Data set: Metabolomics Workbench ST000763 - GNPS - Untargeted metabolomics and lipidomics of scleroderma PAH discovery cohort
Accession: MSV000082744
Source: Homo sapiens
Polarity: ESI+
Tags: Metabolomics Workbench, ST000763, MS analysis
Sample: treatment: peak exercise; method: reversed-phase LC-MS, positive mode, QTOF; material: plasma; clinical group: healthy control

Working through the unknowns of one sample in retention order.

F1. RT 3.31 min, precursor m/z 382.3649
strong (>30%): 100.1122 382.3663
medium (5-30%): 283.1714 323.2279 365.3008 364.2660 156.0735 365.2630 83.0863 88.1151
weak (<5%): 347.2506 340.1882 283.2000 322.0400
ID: By mass alone: 100.1122 C6H14N+, 83.0863 C6H11+.

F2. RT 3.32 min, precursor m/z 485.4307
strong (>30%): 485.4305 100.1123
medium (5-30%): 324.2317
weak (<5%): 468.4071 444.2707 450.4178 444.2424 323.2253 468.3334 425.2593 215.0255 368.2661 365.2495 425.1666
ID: Ranked ion formulas (unconfirmed): C28H57N2O4+ (39% of fragment height). Under C28H57N2O4+: fragments: 468.4071 C28H54NO4+, 100.1123 C6H14N+.

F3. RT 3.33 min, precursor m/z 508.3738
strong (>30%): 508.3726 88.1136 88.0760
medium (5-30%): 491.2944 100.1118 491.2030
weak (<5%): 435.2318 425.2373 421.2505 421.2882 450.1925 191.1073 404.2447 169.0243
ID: By mass alone: 100.1118 C6H14N+, 88.0760 C4H10NO+.

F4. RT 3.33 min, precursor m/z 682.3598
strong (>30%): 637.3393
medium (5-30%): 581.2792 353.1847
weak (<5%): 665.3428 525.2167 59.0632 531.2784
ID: Ranked ion formulas (unconfirmed): C31H56NO15+ (93% of fragment height). Mass differences fit CH3NO to 637.3393.

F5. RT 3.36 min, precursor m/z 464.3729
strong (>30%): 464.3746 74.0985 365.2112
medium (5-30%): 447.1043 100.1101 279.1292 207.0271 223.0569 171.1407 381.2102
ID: Best ion formula, uncertain: C28H50NO4+. A better scan would help confirm this.

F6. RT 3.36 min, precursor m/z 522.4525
strong (>30%): 505.4248 [C32H57O4+]
medium (5-30%): 487.4120 [C32H55O3+] 184.0729 [C9H12O4+•] 469.3979 100.1123 102.1277 132.1383 469.4226 [C29H57O4+] 393.3029
weak (<5%): 345.2769 223.1739 459.4155 279.2236 451.3770
ID: Best ion formula, uncertain: C32H60NO4+. A better scan would help confirm this.

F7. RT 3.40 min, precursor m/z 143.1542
strong (>30%): 143.1537 [C8H19N2+ (precursor)]
medium (5-30%): 101.1071 [C5H13N2+] 59.0628 84.0815 [C5H10N+] 102.0917
weak (<5%): 82.9984 60.0464 58.0670 101.0769
ID: Ion C8H19N2+, likely [M+H]+ of C8H18N2; structure open. Class: Organonitrogen compounds.
Chance of each structure for C8H18N2 [M+H]+: 0.06 N,N'-di(propan-2-yl)ethene-1,2-diamine, CC(C)NC=CNC(C)C; 0.06 N,N'-di(propan-2-yl)ethanimidamide, CC(=NC(C)C)NC(C)C; 0.88 something else

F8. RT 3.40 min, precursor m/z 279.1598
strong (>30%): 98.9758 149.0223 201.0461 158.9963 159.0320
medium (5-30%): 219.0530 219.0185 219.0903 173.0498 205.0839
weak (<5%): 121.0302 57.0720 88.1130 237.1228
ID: Best ion formula, uncertain: C16H23O4+. Possibly formed in the source. Some main peaks are unassigned, so the spectrum may be mixed.

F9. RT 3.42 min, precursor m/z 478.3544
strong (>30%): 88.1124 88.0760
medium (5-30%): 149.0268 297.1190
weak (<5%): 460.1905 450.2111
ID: Ranked ion formulas (unconfirmed): C28H48NO5+ (63% of fragment height). By mass alone: 88.1124 C5H14N+, 88.0760 C4H10NO+.

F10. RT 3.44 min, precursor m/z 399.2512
strong (>30%): 399.2514 [C18H40O7P+ (precursor)] 299.1613 [C12H28O6P+]
medium (5-30%): 338.9673 199.0725 [C6H16O5P+] 256.9615
weak (<5%): 381.3042 59.0646 382.2227 300.2417 143.0130 55.0590 100.1098 57.0731 124.9997 [C2H6O4P+]
ID: [M+H]+ of C18H39O7P; best candidate, uncertain: Tri(butoxyethyl)phosphate, CCCCOCCOP(=O)(OCCOCCCC)OCCOCCCC. Class: Organic phosphoric acids and derivatives.
Chance of each structure for C18H39O7P [M+H]+: 0.57 Tri(butoxyethyl)phosphate, CCCCOCCOP(=O)(OCCOCCCC)OCCOCCCC; 0.43 something else

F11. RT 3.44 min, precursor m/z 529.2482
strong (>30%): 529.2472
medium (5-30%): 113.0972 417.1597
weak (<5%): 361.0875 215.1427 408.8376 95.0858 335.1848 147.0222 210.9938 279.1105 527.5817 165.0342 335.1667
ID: By mass alone: 113.0972 C7H13O+, 95.0858 C7H11+.

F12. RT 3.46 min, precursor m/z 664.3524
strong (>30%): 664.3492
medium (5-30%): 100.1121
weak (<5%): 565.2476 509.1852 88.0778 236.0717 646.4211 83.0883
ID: Ranked ion formulas (unconfirmed): C31H54NO14+ (74% of fragment height). By mass alone: 100.1121 C6H14N+.

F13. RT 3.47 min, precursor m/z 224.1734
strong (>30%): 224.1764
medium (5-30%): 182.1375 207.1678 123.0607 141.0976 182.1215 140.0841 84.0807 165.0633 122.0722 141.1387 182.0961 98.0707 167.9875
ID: By mass alone: 141.1387 C8H17N2+, 98.0707 C4H8N3+, 84.0807 C5H10N+.

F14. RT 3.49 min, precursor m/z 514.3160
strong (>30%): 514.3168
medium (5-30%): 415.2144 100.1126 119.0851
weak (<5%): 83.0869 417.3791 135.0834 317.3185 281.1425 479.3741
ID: Ranked ion formulas (unconfirmed): C30H44NO6+ (72% of fragment height). By mass alone: 119.0851 C9H11+, 100.1126 C6H14N+.

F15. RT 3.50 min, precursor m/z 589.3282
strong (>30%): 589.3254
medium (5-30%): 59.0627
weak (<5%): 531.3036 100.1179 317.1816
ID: Best ion formula, uncertain: C35H45N2O6+. This ion alone may not settle the call.
